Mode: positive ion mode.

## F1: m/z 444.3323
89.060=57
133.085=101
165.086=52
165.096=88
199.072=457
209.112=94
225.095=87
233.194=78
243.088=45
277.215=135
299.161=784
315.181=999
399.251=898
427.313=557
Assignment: Ion formula probably C24H46NO6+. This spectrum alone may not be enough to confirm it. Much of the strong signal is not assigned to this ion. Eluted at 1295 s.

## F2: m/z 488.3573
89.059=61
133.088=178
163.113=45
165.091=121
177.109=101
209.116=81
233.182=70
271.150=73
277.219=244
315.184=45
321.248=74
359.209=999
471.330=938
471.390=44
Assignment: Likely CC(C)(C)CC(C)(C)c1ccc(OCCOCCOCCOCCOCCOCCO)cc1 (C26H46O7, [M+NH4]+). Class: Benzene and substituted derivatives. Eluted at 1295 s.
Possible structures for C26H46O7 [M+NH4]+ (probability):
  CC(C)(C)CC(C)(C)c1ccc(OCCOCCOCCOCCOCCOCCO)cc1 0.77
  other 0.23
Peak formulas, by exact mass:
  163.113: C11H15O+
  165.091: C10H13O2+
  209.116: C12H17O3+
  315.184: C16H27O6+
  359.209: C18H31O7+ (piece *c1ccc(OCCOCCOCCOCCOCCOCCO)cc1)
  471.330: C26H47O7+ (loss of NH3)

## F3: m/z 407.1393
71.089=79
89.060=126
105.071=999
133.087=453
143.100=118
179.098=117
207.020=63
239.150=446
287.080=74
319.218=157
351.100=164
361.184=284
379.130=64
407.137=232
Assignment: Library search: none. No formula scored well. Low-mass fragments fit 105.071 C8H9+, 89.060 C4H9O2+. Eluted at 1296 s.

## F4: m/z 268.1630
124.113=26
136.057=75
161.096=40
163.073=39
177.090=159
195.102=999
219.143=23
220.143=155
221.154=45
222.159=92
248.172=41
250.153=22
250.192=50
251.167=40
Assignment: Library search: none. Formula candidates: C13H22N3O3+, score 0.73. If right, neutral C13H21N3O3, [M+H]+. If C13H22N3O3+: peaks explained: 222.159 C12H20N3O+, 220.143 C12H18N3O+, 195.102 C11H15O3+, 177.090 C11H13O2+. Eluted at 1297 s.

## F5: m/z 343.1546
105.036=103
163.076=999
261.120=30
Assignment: Likely Di(propylene glycol) dibenzoate, CC(COCC(C)OC(=O)c1ccccc1)OC(=O)c1ccccc1 (C20H22O5, [M+H]+). Eluted at 1299 s.
Possible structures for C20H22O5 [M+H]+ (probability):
  Di(propylene glycol) dibenzoate, CC(COCC(C)OC(=O)c1ccccc1)OC(=O)c1ccccc1 0.82
  other 0.18
Peak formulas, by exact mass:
  163.076: C10H11O2+ (piece *CC(C)OC(=O)c1ccccc1)

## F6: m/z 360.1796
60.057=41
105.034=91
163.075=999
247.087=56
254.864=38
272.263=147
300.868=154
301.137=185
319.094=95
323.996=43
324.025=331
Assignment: Ion formula probably C20H26NO5+. Another ion of the same compound would help confirm this. Eluted at 1301 s.
Peak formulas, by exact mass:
  105.034: C7H5O+
  163.075: C10H11O2+

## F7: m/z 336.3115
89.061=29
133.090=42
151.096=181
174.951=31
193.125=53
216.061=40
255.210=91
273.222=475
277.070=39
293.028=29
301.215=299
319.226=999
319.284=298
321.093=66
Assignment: Ion formula probably C18H42NO4+. This scan alone may not settle the call. Much of the strong signal is not assigned to this ion. Eluted at 1302 s.

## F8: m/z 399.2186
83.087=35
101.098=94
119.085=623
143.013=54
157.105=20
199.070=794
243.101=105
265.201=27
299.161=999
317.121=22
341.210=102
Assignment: Ion formula probably C24H31O5+. Another ion of the same compound would help confirm this. Eluted at 1302 s.

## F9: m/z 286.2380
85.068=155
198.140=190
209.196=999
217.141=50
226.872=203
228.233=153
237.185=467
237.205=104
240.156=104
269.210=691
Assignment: Ion formula probably C16H32NO3+. This scan alone may not settle the call. Eluted at 1303 s.

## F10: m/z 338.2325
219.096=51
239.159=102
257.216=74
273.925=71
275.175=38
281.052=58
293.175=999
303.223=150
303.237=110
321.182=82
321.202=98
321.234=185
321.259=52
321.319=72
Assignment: Ion formula probably C19H32NO4+. This scan alone may not settle the call. Eluted at 1304 s.
Peak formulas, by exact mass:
  293.175: C17H25O4+ (loss of C2H7N)

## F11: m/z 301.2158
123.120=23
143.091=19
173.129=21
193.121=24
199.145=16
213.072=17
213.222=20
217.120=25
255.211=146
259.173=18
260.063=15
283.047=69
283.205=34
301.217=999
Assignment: Composition C20H29O2+; not identified further. Eluted at 1305 s.

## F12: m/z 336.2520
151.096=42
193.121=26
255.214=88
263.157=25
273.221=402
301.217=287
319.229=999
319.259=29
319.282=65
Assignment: Tentatively Isosteviol, CC12CCC3C(CCC4C(C)(C(=O)O)CCCC34C)(CC1=O)C2 (C20H30O3, [M+NH4]+). Eluted at 1305 s.
Possible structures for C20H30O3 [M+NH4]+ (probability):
  Isosteviol, CC12CCC3C(CCC4C(C)(C(=O)O)CCCC34C)(CC1=O)C2 0.60
  other 0.40
Peak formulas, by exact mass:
  273.221: C19H29O+ (loss of CH5NO2)
  301.217: C20H29O2+ (loss of H2O + NH3)
  319.229: C20H31O3+ (loss of NH3)

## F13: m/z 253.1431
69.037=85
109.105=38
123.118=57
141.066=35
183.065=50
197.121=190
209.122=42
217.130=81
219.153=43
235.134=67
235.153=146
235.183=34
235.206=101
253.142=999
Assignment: Ion formula probably C14H21O4+. This spectrum alone may not be enough to confirm it. Eluted at 1306 s.

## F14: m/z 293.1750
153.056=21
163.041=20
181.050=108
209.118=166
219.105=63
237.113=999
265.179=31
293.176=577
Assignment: Ion formula probably C17H25O4+. Eluted at 1306 s.
Peak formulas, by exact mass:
  181.050: C9H9O4+
  209.118: C12H17O3+ (loss of C5H8O)
  237.113: C13H17O4+ (loss of C4H8)
  293.176: C17H25O4+ (precursor)

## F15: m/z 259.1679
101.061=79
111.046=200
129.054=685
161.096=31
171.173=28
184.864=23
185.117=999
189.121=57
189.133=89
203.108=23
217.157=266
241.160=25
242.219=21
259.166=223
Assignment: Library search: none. No formula scored well. Neutral losses: C2H2O to 217.157. Low-mass fragments fit 111.046 C6H7O2+. Eluted at 1309 s.

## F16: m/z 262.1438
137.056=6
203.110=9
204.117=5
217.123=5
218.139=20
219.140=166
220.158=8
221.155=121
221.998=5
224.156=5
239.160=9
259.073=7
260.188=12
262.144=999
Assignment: Ion formula probably C15H20NO3+. Eluted at 1309 s.
Peak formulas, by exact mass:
  219.140: C14H19O2+ (loss of HNCO)
  262.144: C15H20NO3+ (precursor)

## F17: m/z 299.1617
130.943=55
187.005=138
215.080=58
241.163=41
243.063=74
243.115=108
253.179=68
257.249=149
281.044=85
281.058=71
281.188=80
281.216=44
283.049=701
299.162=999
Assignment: Composition C17H24NaO3+; not identified further. Another ion of the same compound would help confirm this. Eluted at 1310 s.

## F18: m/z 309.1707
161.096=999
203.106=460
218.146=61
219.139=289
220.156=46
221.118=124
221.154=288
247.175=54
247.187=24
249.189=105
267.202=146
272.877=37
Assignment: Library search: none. Formula candidates: C17H25O5+, score 0.33. Eluted at 1310 s.

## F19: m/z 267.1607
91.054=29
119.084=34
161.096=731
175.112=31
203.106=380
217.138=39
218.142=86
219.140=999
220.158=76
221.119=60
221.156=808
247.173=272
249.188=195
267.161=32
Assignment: C15H23O4+; most likely C15H22O4 as [M+H]+. No structure assigned. Eluted at 1311 s.
Peak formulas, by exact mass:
  161.096: C11H13O+
  203.106: C13H15O2+ (loss of C2H8O2)
  219.140: C14H19O2+ (loss of CH4O2)
  221.119: C13H17O3+ (loss of C2H6O)
  221.156: C14H21O2+ (loss of CH2O2)
  267.161: C15H23O4+ (precursor)

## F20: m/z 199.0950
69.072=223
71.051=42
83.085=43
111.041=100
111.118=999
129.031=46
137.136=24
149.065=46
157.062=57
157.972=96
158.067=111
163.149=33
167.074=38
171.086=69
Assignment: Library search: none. Formula candidates: C10H15O4+, score 0.31. Eluted at 1312 s.

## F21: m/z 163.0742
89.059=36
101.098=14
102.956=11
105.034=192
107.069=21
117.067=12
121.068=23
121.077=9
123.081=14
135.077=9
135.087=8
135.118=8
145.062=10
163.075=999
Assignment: Ion formula probably C10H11O2+. Eluted at 1315 s.
Possible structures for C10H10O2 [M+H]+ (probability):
  Benzoylacetone, CC(=O)CC(=O)c1ccccc1 0.38
  other 0.62
Peak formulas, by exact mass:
  105.034: C7H5O+ (loss of C3H6O)
  163.075: C10H11O2+ (precursor)

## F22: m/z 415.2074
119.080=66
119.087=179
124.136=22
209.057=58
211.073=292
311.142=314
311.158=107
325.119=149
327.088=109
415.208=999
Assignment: Ion formula probably C22H32NaO6+. Another ion of the same compound would help confirm this. Eluted at 1316 s.
Peak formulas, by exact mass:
  119.087: C9H11+
  209.057: C12H10NaO2+
  211.073: C12H12NaO2+
  415.208: C22H32NaO6+ (precursor)

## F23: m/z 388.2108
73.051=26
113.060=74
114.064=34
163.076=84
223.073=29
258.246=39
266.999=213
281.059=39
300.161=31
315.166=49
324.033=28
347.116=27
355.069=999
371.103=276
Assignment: Likely siloxane background ion. Eluted at 1317 s.

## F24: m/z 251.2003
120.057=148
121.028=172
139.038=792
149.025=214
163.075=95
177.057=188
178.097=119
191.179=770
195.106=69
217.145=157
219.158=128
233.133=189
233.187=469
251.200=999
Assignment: Composition C16H27O2+; not identified further. Eluted at 1318 s.

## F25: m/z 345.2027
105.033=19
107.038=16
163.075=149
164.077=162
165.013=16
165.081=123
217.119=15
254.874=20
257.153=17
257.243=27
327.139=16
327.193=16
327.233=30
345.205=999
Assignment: Composition C19H30NaO4+; not identified further. Another ion of the same compound would help confirm this. Eluted at 1321 s.

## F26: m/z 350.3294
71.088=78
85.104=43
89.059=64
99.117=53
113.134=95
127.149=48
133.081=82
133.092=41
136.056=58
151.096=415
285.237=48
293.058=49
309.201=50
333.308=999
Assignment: Ion formula probably C19H44NO4+. This scan alone may not settle the call. Eluted at 1321 s.

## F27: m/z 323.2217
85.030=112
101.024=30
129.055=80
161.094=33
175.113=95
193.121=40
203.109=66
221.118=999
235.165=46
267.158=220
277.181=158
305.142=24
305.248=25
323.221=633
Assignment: C19H31O4+; most likely C19H30O4 as [M+H]+. No structure assigned. Eluted at 1323 s.
Peak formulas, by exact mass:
  85.030: C4H5O2+
  129.055: C6H9O3+
  175.113: C12H15O+
  193.121: C12H17O2+
  221.118: C13H17O3+
  267.158: C15H23O4+ (loss of C4H8)
  277.181: C17H25O3+ (loss of C2H6O)
  323.221: C19H31O4+ (precursor)

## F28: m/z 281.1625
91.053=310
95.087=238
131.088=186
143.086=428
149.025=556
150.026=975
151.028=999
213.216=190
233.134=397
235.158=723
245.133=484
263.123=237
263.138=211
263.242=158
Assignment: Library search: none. No formula scored well. Neutral losses: CH2O2 to 235.158. Low-mass fragments fit 95.087 C7H11+. Eluted at 1323 s.

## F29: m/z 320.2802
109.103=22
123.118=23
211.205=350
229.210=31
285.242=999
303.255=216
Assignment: Probably MG 14:0, C17H34O4, as [M+NH4]+. Eluted at 1324 s.
Peak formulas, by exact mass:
  211.205: C14H27O+
  285.242: C17H33O3+ (loss of H2O + NH3)
  303.255: C17H35O4+ (loss of NH3)

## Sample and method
Mass spectrometer: TripleTOF 5600
Run type: pooled QC
Method: TripleTOF 5600+ positive, Phenyl-Hexyl nanoLC
Study: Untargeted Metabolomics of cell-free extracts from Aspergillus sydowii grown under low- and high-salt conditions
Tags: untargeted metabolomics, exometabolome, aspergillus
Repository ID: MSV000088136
